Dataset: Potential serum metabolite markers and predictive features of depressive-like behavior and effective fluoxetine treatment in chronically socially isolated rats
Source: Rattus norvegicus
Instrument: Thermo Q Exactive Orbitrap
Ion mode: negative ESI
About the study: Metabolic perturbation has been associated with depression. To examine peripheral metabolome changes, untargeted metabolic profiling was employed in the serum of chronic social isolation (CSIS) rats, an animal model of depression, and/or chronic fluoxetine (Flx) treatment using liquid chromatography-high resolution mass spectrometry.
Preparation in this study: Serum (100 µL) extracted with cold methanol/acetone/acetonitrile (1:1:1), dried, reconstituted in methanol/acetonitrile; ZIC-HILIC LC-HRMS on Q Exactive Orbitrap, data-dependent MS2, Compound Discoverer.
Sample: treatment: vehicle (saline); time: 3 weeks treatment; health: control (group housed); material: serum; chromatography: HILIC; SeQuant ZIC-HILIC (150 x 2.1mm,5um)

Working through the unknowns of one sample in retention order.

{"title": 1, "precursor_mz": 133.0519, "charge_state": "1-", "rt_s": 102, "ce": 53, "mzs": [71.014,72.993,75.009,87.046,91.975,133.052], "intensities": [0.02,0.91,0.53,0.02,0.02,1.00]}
No confident formula. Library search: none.

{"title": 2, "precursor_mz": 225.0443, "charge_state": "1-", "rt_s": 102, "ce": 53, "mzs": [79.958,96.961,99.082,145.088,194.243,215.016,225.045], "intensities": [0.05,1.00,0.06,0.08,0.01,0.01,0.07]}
Reads as inorganic or metal-containing ion.

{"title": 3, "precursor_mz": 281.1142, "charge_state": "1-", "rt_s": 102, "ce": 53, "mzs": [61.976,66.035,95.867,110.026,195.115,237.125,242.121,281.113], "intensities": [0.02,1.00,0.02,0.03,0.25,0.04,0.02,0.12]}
Precursor loses C3H2O3 to 195.115. Candidate ion formulas, none certain: C13H17N2O5- 0.69. If right, neutral C13H18N2O5, [M-H]-. If C13H17N2O5-: fragments: 237.125 C12H17N2O3-, 195.115 C10H15N2O2-, 66.035 C4H4N-. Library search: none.

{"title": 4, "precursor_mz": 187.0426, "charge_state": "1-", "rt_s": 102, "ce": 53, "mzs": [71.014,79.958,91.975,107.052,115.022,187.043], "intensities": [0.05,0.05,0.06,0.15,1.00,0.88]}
Candidate ion formulas, none certain: C8H11O3S- 0.70. If right, neutral C8H12O3S, [M-H]-. If C8H11O3S-: fragments: 115.022 C5H7OS-, 107.052 C7H7O-, 71.014 C3H3O2-. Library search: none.

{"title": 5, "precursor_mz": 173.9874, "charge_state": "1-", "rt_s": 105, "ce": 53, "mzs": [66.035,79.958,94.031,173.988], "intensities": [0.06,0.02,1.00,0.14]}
Ion C5H4NO4S-, likely [M-H]- of C5H5NO4S; structure open.
Peaks: 66.035: C4H4N- | 94.031: C5H4NO- (SO3 lost) | 173.988: C5H4NO4S- precursor
Ranked candidates for C5H5NO4S [M-H]-: furan-2-ylmethylidenesulfamic acid, O=S(=O)(O)N=Cc1ccco1, p=0.07 | 2-oxopyridine-1-sulfonic acid, O=c1ccccn1S(=O)(=O)O, p=0.05 | other, p=0.88

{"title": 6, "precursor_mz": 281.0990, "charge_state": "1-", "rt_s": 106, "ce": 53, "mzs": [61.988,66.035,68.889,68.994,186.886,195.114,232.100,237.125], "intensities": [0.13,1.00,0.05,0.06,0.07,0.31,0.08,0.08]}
Candidate ion formulas, none certain: C10H21N2O3S2- 0.37. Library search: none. The spectrum may be mixed.

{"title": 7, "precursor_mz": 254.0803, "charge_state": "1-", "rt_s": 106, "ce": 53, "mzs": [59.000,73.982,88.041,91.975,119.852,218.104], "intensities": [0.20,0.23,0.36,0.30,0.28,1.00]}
[M+Cl]- of C9H17NO5, probably pantothenic acid, CC(C)(CO)C(O)C(=O)NCCC(=O)O. Class: Organooxygen compounds. This scan alone may not settle the call.
Peaks: 88.041: C3H6NO2- | 218.104: C9H16NO5- (HCl lost)
Ranked candidates for C9H17NO5 [M+Cl]-: pantothenic acid, CC(C)(CO)C(O)C(=O)NCCC(=O)O, p=0.87 | other, p=0.13

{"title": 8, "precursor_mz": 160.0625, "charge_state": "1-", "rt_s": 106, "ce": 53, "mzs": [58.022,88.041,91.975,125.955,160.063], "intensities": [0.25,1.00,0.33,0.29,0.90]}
Tentative composition C7H6N5-. Much of the strong signal is not assigned to this ion.

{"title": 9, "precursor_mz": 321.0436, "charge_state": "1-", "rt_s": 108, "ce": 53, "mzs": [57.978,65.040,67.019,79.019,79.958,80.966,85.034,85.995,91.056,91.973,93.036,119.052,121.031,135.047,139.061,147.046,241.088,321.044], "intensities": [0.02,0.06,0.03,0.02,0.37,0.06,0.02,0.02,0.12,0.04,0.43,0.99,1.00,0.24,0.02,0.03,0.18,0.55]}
Ion formula C15H13O6S-; adduct and structure open.

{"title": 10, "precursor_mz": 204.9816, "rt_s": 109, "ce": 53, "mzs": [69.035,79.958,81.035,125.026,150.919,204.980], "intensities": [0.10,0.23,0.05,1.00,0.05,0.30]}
Tentative composition C6H5O6S-. This scan alone may not settle the call.

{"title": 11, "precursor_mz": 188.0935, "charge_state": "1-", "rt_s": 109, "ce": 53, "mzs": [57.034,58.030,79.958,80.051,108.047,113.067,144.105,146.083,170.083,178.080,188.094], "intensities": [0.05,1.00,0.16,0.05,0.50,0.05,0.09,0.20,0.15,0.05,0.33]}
Ion C8H14NO4-, likely [M-H]- of C8H15NO4; structure open.
Peaks: 57.034: C3H5O- | 58.030: C2H4NO- | 80.051: C5H6N- | 108.047: C6H6NO- (C2H8O3 lost) | 146.083: C6H12NO3- (C2H2O lost) | 170.083: C8H12NO3- (H2O lost) | 188.094: C8H14NO4- precursor

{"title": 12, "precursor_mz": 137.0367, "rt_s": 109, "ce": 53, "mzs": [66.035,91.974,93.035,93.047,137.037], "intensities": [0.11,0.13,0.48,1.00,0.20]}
Tentative composition C6H5N2O2-.
Peaks: 66.035: C4H4N- (C2HNO2 lost) | 93.047: C5H5N2- (CO2 lost) | 137.037: C6H5N2O2- precursor

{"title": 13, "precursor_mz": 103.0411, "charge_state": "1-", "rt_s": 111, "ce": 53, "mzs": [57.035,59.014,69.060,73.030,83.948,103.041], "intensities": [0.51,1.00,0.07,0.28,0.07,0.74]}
No confident formula. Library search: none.

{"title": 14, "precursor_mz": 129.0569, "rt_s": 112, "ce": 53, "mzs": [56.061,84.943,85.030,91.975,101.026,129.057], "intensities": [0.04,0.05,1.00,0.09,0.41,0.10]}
Precursor loses C2H4 to 101.026. No confident formula. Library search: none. The spectrum may be mixed.

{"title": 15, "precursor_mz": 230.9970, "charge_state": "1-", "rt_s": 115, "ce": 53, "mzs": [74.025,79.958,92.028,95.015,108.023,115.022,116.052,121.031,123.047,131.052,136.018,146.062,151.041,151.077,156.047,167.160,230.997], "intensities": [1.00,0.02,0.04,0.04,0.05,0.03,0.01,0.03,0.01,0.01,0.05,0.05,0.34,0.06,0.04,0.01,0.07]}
Tentative composition C8H7O6S-. Much of the strong signal is not assigned to this ion. The spectrum may be mixed.

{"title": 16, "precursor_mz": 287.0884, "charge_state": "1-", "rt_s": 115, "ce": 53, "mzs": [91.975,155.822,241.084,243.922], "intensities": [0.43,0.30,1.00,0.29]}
Tentative composition C11H15N2O7-.
Peaks: 241.084: C10H13N2O5- (CH2O2 lost)

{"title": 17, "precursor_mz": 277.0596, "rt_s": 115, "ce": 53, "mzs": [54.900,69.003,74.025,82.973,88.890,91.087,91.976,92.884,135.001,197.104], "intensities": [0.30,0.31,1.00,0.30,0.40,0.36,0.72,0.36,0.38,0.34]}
Tentative composition C7H17O9S-. This scan alone may not settle the call. Much of the strong signal is not assigned to this ion.

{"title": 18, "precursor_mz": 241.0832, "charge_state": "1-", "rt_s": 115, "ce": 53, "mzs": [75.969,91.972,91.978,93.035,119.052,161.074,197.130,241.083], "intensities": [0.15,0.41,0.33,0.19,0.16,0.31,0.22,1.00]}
Tentative composition C10H13N2O5-. This ion alone may not settle the call.

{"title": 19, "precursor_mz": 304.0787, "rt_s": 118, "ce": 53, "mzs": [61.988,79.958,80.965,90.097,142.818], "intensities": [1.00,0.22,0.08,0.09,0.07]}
Candidate ion formulas, none certain: C11H18N3O3S2- 0.35. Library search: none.
